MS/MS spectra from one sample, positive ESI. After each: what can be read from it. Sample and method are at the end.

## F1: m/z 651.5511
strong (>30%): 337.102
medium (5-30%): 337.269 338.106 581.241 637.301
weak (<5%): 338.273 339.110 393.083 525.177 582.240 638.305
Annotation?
Ion formula C38H76NaO6+; adduct and structure open. This ion alone may not settle the call. RT = 8.6 min

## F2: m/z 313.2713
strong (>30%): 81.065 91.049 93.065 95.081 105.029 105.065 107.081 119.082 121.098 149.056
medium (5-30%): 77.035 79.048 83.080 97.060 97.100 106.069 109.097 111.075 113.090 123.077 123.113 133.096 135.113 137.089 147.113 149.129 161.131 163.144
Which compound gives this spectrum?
Fragments with one fitting formula: 97.100 C7H13+. RT = 8.0 min

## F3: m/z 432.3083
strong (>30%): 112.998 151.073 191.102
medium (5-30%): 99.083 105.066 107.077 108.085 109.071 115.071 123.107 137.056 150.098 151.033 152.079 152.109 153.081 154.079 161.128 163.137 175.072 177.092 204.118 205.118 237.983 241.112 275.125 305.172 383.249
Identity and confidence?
Ion formula C26H42NO4+; adduct and structure open. A better scan would help confirm this. Some main peaks are unassigned, so the spectrum may be mixed. RT = 8.3 min

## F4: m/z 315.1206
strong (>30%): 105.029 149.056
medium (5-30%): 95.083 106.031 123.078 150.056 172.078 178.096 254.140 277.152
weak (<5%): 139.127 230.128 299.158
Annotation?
Tentative composition C16H20NaO5+. A better scan would help confirm this. Estimated probability 0.70. RT = 8.8 min.
Peaks:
- 105.029 = C5H6NaO+
- 123.078 = C8H11O+
- 149.056 = C7H10NaO2+
Candidates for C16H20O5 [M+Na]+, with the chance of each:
- 2-[2-(2-prop-2-ynoxyethoxy)ethoxy]ethyl benzoate, C#CCOCCOCCOCCOC(=O)c1ccccc1: 0.27
- none of these: 0.73

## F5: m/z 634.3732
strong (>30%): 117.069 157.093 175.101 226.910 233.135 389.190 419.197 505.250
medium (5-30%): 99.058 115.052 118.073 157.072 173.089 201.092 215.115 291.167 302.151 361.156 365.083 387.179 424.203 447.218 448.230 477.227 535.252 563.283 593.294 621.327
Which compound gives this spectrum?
Fragments with one fitting formula: 117.069 C9H9+, 115.052 C9H7+. RT = 10.5 min

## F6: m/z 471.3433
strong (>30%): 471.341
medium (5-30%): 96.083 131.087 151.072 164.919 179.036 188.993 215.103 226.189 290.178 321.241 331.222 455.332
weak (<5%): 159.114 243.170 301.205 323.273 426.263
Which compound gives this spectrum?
Tentative composition C28H48NaO4+. This ion alone may not settle the call. RT = 8.1 min

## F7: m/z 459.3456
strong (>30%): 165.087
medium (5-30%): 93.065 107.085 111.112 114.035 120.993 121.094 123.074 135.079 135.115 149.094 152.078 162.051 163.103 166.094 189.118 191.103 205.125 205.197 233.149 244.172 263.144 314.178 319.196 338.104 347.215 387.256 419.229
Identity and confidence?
Tentative composition C29H47O4+. A better scan would help confirm this. Some main peaks are unassigned, so the spectrum may be mixed. RT = 8.4 min

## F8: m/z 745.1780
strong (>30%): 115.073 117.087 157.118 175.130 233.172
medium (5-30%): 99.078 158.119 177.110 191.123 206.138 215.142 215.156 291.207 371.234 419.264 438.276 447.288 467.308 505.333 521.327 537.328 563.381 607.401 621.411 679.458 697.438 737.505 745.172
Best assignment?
Not annotated. RT = 10.3 min

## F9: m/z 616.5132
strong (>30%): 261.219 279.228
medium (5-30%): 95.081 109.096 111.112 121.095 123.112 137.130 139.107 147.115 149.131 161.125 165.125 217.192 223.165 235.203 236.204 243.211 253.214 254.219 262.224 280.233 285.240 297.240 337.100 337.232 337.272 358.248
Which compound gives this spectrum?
Tentative composition C35H70NO7+. RT = 8.5 min.
Peaks:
- 137.130 = C10H17+
- 147.115 = C11H15+
- 149.131 = C11H17+
- 165.125 = C11H17O+
- 217.192 = C16H25+
- 223.165 = C14H23O2+
- 235.203 = C16H27O+
- 253.214 = C16H29O2+
- 261.219 = C18H29O+
- 279.228 = C18H31O2+
- 285.240 = C17H33O3+
- 297.240 = C18H33O3+
- 337.232 = C20H33O4+

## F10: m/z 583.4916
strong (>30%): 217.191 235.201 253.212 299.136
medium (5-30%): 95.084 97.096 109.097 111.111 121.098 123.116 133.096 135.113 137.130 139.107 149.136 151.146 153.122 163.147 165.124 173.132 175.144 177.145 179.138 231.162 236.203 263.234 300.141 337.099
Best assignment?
Fragments with one fitting formula: 173.132 C13H17+, 163.147 C12H19+, 123.116 C9H15+. RT = 9.5 min

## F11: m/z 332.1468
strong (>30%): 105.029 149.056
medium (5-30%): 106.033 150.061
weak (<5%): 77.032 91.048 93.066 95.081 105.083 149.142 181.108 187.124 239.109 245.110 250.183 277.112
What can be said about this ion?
Tentative composition C16H23NNaO5+. This ion alone may not settle the call. Estimated probability 0.67. RT = 8.9 min.
Peaks:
- 105.029 = C5H6NaO+
- 149.056 = C7H10NaO2+

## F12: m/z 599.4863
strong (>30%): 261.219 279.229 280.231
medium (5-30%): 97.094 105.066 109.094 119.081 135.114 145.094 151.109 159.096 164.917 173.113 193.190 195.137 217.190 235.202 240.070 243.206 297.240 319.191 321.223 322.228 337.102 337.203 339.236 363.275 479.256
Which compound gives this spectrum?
Tentative composition C35H67O7+. RT = 8.5 min.
Peaks:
- 235.202 = C16H27O+
- 261.219 = C18H29O+
- 279.229 = C18H31O2+
- 297.240 = C18H33O3+
- 321.223 = C16H33O6+
- 339.236 = C16H35O7+

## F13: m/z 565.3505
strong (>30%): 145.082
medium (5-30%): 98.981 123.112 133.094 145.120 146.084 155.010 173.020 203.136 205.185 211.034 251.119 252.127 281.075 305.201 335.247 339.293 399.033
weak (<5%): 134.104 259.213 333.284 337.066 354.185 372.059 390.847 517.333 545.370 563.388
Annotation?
Tentative composition C28H54O9P+. Some main peaks are unassigned, so the spectrum may be mixed. RT = 8.1 min

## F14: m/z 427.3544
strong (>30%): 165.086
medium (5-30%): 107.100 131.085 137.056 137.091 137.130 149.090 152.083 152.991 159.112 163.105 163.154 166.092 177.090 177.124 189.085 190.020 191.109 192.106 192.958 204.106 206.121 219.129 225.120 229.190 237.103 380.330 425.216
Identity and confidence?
Tentative composition C29H47O2+. Some main peaks are unassigned, so the spectrum may be mixed. RT = 8.6 min

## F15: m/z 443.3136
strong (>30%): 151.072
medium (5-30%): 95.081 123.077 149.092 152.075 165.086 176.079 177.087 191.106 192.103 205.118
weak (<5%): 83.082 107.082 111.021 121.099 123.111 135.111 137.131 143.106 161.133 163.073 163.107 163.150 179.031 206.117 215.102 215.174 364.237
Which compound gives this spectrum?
Tentative composition C28H43O4+. A better scan would help confirm this. Some main peaks are unassigned, so the spectrum may be mixed. RT = 8.2 min

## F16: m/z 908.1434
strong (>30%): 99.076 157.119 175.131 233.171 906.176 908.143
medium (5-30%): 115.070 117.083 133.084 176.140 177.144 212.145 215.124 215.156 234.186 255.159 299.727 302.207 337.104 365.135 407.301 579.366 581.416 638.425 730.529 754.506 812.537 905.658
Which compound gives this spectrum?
Tentative composition C29H42N7NaO17P3S+. Estimated probability 0.56. RT = 9.8 min.
Peaks:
- 133.084 = C6H13O3+
- 175.131 = C9H19O3+
- 176.140 = C10H19NNa+
- 234.186 = C12H28NOS+
- 908.143 = precursor
Candidates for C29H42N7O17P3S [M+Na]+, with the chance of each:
- Phenylacetyl-CoA, CC(C)(COP(=O)(O)OP(=O)(O)OCC1OC(n2cnc3c(N)ncnc32)C(O)C1OP(=O)(O)O)C(O)C(=O)NCCC(=O)NCCSC(=O)Cc1ccccc1: 0.46
- none of these: 0.54

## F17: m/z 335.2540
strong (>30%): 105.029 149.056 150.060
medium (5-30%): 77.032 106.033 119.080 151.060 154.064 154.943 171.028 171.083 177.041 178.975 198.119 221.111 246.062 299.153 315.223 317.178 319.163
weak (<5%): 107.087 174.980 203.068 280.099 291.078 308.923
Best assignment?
Fragments with one fitting formula: 119.080 C4H11N2O2+. RT = 8.1 min

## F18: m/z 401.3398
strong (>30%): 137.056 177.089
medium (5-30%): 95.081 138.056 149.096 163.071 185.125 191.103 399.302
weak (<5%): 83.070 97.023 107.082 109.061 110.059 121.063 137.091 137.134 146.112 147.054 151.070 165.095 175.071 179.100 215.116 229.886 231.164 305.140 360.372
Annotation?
Tentative composition C27H45O2+. The call may need more than this one scan. Some main peaks are unassigned, so the spectrum may be mixed. RT = 8.8 min

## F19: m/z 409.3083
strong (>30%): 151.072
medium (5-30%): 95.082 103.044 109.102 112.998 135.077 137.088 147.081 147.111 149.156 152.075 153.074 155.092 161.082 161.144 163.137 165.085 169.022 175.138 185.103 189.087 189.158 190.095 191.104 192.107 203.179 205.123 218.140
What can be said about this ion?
Tentative composition C28H41O2+. A better scan would help confirm this. Some main peaks are unassigned, so the spectrum may be mixed. RT = 8.3 min

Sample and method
Source: Mus musculus
Instrument: maXis
Preparation in this study: Feces extracted overnight in 70:30 methanol-water, homogenized; C18 HPLC or UPLC with water-acetonitrile 0.1% formic acid gradient; Bruker maXis qTOF, positive-ion data-dependent MS/MS.
Sample metadata: strain: C57BL/6NHsd; material: feces
Project: Letrozole Treated Mice Fecal Metabolome
